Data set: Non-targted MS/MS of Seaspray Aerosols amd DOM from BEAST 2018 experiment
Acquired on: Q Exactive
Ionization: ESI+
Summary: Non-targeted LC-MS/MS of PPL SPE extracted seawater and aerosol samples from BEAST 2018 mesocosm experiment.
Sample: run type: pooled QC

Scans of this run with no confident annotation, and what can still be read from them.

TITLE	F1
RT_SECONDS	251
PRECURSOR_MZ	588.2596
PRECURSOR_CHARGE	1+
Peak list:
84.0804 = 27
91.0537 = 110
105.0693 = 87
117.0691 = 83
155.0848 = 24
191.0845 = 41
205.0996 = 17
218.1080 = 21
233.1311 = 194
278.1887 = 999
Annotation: Ranked ion formulas (unconfirmed): C31H42NO8S+ (100% of fragment height); C27H42NO13+ (96% of fragment height).

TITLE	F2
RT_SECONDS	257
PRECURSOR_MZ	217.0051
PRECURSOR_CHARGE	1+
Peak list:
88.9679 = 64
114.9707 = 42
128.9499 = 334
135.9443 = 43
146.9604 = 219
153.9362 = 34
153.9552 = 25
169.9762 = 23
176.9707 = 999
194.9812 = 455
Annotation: Reads as inorganic or metal-containing ion.

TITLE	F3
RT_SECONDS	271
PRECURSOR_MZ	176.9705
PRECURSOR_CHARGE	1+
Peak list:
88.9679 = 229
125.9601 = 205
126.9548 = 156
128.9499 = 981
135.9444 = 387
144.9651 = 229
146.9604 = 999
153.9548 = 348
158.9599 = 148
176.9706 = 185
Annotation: Reads as inorganic or metal-containing ion.

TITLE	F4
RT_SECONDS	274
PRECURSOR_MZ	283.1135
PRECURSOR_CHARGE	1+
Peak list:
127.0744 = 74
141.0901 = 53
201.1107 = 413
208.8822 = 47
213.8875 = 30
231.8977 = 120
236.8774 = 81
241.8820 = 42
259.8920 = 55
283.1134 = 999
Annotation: Unknown.

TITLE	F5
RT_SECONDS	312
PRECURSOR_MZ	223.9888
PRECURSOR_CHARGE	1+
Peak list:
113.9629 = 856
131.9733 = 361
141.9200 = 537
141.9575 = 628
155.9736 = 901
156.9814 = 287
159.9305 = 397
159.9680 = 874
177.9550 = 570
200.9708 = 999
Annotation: Reads as inorganic or metal-containing ion.

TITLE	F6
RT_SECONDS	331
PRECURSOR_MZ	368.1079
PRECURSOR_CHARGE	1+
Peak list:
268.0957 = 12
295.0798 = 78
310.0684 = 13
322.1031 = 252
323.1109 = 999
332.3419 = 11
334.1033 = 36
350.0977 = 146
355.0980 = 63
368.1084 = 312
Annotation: Ranked ion formulas (unconfirmed): C18H19NNaO6+ (82% of fragment height); C18H17F3NO4+ (79% of fragment height). If right, neutral C18H19NO6, [M+Na]+. Under C18H19NNaO6+: assigned ions: 350.0977 C18H17NNaO5+, 322.1031 C17H17NNaO4+. Mass differences fit H2O to 350.0977, CH2O2 to 322.1031.

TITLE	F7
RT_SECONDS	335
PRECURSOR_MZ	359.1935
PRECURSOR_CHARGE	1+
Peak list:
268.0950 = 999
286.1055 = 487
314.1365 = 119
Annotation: Ion formula probably C20H27N2O4+. Some main peaks are unassigned, so the spectrum may be mixed.

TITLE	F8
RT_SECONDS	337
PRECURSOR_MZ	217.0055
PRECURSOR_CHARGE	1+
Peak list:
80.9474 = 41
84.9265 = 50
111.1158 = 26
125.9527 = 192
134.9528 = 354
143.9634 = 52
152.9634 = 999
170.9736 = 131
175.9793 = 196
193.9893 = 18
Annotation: Reads as inorganic or metal-containing ion.

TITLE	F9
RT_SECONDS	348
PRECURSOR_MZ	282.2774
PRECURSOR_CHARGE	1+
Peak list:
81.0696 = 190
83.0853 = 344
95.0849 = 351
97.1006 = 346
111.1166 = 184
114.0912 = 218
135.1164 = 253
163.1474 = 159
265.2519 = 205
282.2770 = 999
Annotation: A weak lead: FA 18:1 amide, C18H35NO, [M+H]+.
Assigned peaks: m/z 282.2770 C18H36NO+ (precursor) | m/z 135.1164 C10H15+ | m/z 114.0912 C6H12NO+ | m/z 111.1166 C8H15+ | m/z 97.1006 C7H13+ | m/z 95.0849 C7H11+ | m/z 83.0853 C6H11+ | m/z 81.0696 C6H9+

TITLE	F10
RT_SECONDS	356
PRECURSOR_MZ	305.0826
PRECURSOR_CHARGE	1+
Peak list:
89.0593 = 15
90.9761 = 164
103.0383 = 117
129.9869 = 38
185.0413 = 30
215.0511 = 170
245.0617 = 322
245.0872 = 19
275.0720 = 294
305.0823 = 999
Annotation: Ion formula probably C10H18NaO9+.
Assigned peaks: m/z 305.0823 C10H18NaO9+ (precursor) | m/z 275.0720 C9H16NaO8+ (CH2O lost) | m/z 245.0617 C8H14NaO7+ (C2H4O2 lost) | m/z 215.0511 C7H12NaO6+ (C3H6O3 lost) | m/z 185.0413 C6H10NaO5+ | m/z 103.0383 C4H7O3+ | m/z 89.0593 C4H9O2+

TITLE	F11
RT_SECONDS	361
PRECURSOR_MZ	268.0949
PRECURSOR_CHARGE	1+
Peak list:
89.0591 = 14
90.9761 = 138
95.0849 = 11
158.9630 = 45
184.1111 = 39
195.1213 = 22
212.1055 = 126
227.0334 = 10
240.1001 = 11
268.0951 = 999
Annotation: Ion formula probably C16H14NO3+.

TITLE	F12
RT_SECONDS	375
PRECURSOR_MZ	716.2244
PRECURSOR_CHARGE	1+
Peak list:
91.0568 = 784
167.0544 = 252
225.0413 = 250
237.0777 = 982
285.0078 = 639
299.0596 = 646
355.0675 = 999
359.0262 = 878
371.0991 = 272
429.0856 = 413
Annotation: Reads as siloxane background ion.

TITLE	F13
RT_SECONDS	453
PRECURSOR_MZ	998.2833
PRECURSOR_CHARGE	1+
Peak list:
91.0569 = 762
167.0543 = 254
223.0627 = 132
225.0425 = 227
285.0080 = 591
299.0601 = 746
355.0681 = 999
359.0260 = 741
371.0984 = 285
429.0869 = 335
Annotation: Reads as siloxane background ion.

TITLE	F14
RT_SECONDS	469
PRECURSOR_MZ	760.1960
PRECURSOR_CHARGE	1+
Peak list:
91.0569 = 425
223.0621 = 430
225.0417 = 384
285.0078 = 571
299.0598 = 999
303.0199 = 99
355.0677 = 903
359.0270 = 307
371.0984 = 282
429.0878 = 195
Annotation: Reads as siloxane background ion.

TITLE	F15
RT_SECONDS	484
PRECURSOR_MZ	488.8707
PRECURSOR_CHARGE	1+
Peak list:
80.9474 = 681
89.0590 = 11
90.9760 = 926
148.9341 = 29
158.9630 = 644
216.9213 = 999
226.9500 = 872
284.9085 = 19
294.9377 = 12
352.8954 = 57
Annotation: Reads as inorganic or metal-containing ion.

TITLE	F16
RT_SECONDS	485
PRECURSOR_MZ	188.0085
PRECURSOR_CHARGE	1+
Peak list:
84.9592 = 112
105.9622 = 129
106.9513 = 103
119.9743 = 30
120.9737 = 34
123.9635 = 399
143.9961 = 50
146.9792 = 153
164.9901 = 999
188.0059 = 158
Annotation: Reads as inorganic or metal-containing ion.

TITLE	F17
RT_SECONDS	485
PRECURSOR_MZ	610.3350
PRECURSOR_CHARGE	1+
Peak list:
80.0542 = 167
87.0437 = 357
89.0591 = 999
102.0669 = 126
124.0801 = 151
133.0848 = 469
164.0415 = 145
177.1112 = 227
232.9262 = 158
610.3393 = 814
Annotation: Unknown.

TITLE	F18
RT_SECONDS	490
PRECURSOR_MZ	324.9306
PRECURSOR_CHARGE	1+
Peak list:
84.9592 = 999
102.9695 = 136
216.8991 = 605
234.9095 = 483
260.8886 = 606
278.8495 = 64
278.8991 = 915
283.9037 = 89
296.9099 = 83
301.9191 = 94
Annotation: Reads as inorganic or metal-containing ion.

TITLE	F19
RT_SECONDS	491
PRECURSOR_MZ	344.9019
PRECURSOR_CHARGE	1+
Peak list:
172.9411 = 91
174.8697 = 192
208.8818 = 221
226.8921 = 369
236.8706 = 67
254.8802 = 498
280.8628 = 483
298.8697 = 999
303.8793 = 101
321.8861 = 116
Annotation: Reads as inorganic or metal-containing ion.
